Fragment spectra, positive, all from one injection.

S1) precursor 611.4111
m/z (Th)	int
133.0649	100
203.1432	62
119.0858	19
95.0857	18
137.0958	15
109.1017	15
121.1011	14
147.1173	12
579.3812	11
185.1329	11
Best ion formula, uncertain: C41H55O4+. (p = 0.80). Eluted at 432 s.
Peak formulas, by exact mass: m/z 95.0857 C7H11+; m/z 109.1017 C8H13+; m/z 119.0858 C9H11+; m/z 121.1011 C9H13+; m/z 133.0649 C9H9O+; m/z 137.0958 C9H13O+; m/z 147.1173 C11H15+; m/z 185.1329 C14H17+; m/z 203.1432 C14H19O+

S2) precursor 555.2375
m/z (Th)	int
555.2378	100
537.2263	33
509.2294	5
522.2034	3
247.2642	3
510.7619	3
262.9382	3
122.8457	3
C33H32N4NaO3+; most likely C33H32N4O3 as [M+Na]+. No structure assigned. This ion alone may not settle the call. (p = 0.75). Eluted at 434 s.
Peak formulas, by exact mass: m/z 537.2263 C33H30N4NaO2+ (H2O lost); m/z 555.2378 C33H32N4NaO3+ (precursor)

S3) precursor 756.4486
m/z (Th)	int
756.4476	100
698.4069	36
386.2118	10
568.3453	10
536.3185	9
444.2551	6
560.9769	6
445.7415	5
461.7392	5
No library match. Tentative formulas, best first: C46H62NO8+, score 0.36. Eluted at 435 s.

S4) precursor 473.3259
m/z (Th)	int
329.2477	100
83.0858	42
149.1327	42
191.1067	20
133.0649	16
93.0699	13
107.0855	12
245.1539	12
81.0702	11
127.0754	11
C29H45O5+; most likely C29H44O5 as [M+H]+. No structure assigned. (p = 0.72). Eluted at 438 s.
Peak formulas, by exact mass: m/z 81.0702 C6H9+; m/z 83.0858 C6H11+; m/z 93.0699 C7H9+; m/z 107.0855 C8H11+; m/z 127.0754 C7H11O2+; m/z 133.0649 C9H9O+; m/z 149.1327 C11H17+; m/z 191.1067 C12H15O2+; m/z 245.1539 C16H21O2+; m/z 329.2477 C22H33O2+

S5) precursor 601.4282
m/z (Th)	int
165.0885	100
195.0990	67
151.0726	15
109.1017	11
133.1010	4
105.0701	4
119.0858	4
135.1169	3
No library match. No confident formula. Small ions: 109.1017 C8H13+. Eluted at 450 s.

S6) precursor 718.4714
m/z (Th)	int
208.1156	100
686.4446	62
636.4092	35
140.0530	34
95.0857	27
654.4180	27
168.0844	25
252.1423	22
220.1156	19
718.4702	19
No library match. No confident formula. Losses from the precursor: CH4O to 686.4446. Small ions: 95.0857 C7H11+. Eluted at 452 s.

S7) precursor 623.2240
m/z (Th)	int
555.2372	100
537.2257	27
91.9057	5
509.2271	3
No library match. Tentative formulas, best first: C28H41NaO12P+, score 0.23. Eluted at 455 s.

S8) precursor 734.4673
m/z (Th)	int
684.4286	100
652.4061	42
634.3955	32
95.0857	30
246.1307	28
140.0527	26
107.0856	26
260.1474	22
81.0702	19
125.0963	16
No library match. No confident formula. Small ions: 125.0963 C8H13O+, 107.0856 C8H11+, 95.0857 C7H11+, 81.0702 C6H9+. Eluted at 457 s.

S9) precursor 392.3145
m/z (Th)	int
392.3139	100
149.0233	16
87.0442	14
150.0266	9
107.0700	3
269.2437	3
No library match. No confident formula. Small ions: 107.0700 C4H11O3+, 87.0442 C4H7O2+. Eluted at 460 s.

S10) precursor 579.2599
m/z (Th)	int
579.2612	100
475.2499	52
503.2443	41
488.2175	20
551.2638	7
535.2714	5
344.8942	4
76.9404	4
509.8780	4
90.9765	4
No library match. No confident formula. Losses from the precursor: CO to 551.2638, CO2 to 535.2714. Eluted at 463 s.

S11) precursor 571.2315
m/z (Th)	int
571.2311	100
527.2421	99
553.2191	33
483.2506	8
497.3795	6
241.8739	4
C33H32N4NaO4+; most likely C33H32N4O4 as [M+Na]+. No structure assigned. This ion alone may not settle the call. (p = 0.85). Eluted at 464 s.
Peak formulas, by exact mass: m/z 527.2421 C32H32N4NaO2+ (CO2 lost); m/z 571.2311 C33H32N4NaO4+ (precursor)

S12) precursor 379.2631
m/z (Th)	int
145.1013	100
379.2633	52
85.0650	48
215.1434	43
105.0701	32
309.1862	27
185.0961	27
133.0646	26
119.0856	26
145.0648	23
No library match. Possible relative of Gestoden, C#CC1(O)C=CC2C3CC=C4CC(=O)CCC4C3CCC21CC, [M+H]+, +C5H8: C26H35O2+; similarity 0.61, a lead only. Tentative formulas, best first: C26H35O2+, score 0.86. Under C26H35O2+: main product ions: 309.1862 C21H25O2+, 215.1434 C15H19O+, 185.0961 C13H13O+, 145.1013 C11H13+, 145.0648 C10H9O+, 133.0646 C9H9O+, 119.0856 C9H11+, 105.0701 C8H9+, 85.0650 C5H9O+. Eluted at 468 s.

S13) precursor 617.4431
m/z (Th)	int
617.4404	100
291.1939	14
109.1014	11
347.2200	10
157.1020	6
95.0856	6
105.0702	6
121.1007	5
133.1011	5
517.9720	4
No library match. No confident formula. Small ions: 157.1020 C12H13+, 133.1011 C10H13+, 109.1014 C8H13+, 105.0702 C8H9+, 95.0856 C7H11+. Eluted at 468 s.

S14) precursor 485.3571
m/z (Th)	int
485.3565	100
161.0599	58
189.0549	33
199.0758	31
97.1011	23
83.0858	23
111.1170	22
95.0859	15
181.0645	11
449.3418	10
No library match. No confident formula. Small ions: 111.1170 C8H15+, 97.1011 C7H13+, 95.0859 C7H11+, 83.0858 C6H11+. Eluted at 470 s.

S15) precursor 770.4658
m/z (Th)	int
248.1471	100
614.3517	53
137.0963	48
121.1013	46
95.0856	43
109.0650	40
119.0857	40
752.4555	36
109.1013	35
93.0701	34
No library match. No confident formula. Losses from the precursor: H2O to 752.4555. Small ions: 137.0963 C9H13O+, 121.1013 C9H13+, 119.0857 C9H11+, 109.1013 C8H13+, 109.0650 C7H9O+, 95.0856 C7H11+, 93.0701 C7H9+. Eluted at 471 s.

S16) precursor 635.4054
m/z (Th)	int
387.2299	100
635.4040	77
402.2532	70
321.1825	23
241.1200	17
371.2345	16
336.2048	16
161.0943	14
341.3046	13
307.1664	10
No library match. No confident formula. Eluted at 472 s.

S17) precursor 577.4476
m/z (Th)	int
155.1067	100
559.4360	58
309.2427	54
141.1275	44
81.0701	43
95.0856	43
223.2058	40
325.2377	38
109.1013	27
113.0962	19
Best ion formula, uncertain: C35H61O6+. (p = 0.90). Eluted at 474 s.
Peak formulas, by exact mass: m/z 81.0701 C6H9+; m/z 95.0856 C7H11+; m/z 109.1013 C8H13+; m/z 113.0962 C7H13O+; m/z 141.1275 C9H17O+; m/z 155.1067 C9H15O2+; m/z 223.2058 C15H27O+; m/z 309.2427 C19H33O3+; m/z 325.2377 C19H33O4+; m/z 559.4360 C35H59O5+ (H2O lost)

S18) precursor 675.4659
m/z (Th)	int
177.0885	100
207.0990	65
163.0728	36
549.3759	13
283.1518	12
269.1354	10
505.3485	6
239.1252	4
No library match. No confident formula. Eluted at 474 s.

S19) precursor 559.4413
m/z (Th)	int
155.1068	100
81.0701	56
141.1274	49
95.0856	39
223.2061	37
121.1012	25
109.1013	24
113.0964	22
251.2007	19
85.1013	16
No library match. Tentative formulas, best first: C32H63O5S+, score 0.09. Small ions: 155.1068 C9H15O2+, 141.1274 C9H17O+, 121.1012 C9H13+, 113.0964 C7H13O+, 109.1013 C8H13+, 95.0856 C7H11+, 85.1013 C6H13+, 81.0701 C6H9+. Eluted at 475 s.

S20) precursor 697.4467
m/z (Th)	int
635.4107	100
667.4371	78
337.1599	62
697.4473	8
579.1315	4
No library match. Tentative formulas, best first: C45H61O6+, score 0.47. Losses from the precursor: CH2O to 667.4371. Eluted at 475 s.

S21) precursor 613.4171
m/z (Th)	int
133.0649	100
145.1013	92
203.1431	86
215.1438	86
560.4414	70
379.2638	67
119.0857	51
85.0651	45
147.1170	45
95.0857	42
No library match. Tentative formulas, best first: C30H61O12+, score 0.46; C31H57N4O8+, score 0.45; C41H58O2P+, score 0.09. Small ions: 147.1170 C11H15+, 145.1013 C11H13+, 119.0857 C9H11+, 95.0857 C7H11+, 85.0651 C5H9O+. Eluted at 476 s.

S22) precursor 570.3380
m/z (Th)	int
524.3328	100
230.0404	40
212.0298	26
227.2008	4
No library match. Tentative formulas, best first: C30H53NO5PS+, score 0.85. Top candidate: [M+H]+ of C30H52NO5PS. Losses from the precursor: CH2O2 to 524.3328. Eluted at 479 s.

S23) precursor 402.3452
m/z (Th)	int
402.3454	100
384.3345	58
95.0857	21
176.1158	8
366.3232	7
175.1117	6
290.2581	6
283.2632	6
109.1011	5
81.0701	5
Ion formula C27H45O2+; adduct and structure open. The selected precursor is its M+1 isotope peak. Eluted at 481 s.

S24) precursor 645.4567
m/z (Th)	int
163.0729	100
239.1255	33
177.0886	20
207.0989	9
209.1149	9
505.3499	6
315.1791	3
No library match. No confident formula. Eluted at 482 s.

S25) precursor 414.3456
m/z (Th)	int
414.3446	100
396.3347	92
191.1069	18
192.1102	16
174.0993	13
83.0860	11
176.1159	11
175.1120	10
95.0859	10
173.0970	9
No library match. No confident formula. Losses from the precursor: H2O to 396.3347. Small ions: 95.0859 C7H11+, 83.0860 C6H11+. Eluted at 483 s.

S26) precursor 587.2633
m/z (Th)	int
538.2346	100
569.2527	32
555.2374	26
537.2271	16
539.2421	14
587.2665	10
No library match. Tentative formulas, best first: C35H39O8+, score 0.68; C34H36N4NaO4+, score 0.15; C33H40NaO8+, score 0.13. Under C35H39O8+: assigned ions: 569.2527 C35H37O7+, 555.2374 C34H35O7+, 539.2421 C34H35O6+, 537.2271 C34H33O6+. Losses from the precursor: H2O to 569.2527, CH4O to 555.2374. Eluted at 484 s.

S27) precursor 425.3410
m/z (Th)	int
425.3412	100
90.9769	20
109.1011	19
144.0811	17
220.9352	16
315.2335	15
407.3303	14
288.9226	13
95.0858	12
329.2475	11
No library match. No confident formula. Losses from the precursor: H2O to 407.3303. Small ions: 144.0811 C10H10N+, 109.1011 C8H13+, 95.0858 C7H11+. Eluted at 489 s.

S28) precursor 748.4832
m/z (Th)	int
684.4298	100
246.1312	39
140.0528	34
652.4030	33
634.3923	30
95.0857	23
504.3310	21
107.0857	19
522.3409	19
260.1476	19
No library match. No confident formula. Small ions: 107.0857 C8H11+, 95.0857 C7H11+. Eluted at 495 s.

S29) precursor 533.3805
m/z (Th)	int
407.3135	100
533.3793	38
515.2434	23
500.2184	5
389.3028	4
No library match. Tentative formulas, best first: C27H53N2O8+, score 0.26. Eluted at 505 s.

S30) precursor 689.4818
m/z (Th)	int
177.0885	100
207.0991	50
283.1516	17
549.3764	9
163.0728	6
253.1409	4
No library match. No confident formula. Eluted at 519 s.

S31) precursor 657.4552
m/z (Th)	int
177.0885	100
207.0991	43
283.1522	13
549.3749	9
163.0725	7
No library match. No confident formula. Eluted at 520 s.

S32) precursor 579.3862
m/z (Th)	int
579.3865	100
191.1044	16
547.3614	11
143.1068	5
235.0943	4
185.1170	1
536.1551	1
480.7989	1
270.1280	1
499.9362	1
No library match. No confident formula. Losses from the precursor: CH4O to 547.3614. Small ions: 143.1068 C8H15O2+. Eluted at 528 s.

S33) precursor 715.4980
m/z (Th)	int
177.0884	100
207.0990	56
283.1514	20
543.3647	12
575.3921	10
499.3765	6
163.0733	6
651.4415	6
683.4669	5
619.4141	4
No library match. No confident formula. Eluted at 531 s.

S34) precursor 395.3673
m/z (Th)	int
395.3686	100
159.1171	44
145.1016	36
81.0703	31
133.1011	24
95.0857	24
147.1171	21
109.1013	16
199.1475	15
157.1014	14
Best ion formula, uncertain: C29H47+. (p = 0.88). Eluted at 543 s.
Ranked candidates: Ikshusterol, CCC(CCC(C)C1CCC2C3C(O)C=C4CC(O)CCC4(C)C3CCC12C)C(C)C as [M+H-2H2O]+ (0.19); Stigmast-4-ene-3,6-diol, CCC(CCC(C)C1CCC2C3CC(O)C4=CC(O)CCC4(C)C3CCC12C)C(C)C as [M+H-2H2O]+ (0.04); CCC(CCC(C)C1CCC2C3C=CC4=CC=CCC4(C)C3CCC12C)C(C)C as [M+H]+ (0.04); other (0.73)
Peak formulas, by exact mass: m/z 81.0703 C6H9+; m/z 95.0857 C7H11+; m/z 109.1013 C8H13+; m/z 133.1011 C10H13+; m/z 145.1016 C11H13+; m/z 147.1171 C11H15+; m/z 157.1014 C12H13+; m/z 159.1171 C12H15+; m/z 199.1475 C15H19+; m/z 395.3686 C29H47+ (precursor)

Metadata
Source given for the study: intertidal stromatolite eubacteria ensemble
Acquired on: Q Exactive
Study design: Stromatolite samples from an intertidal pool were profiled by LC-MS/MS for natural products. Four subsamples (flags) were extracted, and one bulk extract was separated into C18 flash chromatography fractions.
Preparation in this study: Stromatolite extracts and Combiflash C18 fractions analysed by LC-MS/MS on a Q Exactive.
Sample: setting: intertidal pool
Study: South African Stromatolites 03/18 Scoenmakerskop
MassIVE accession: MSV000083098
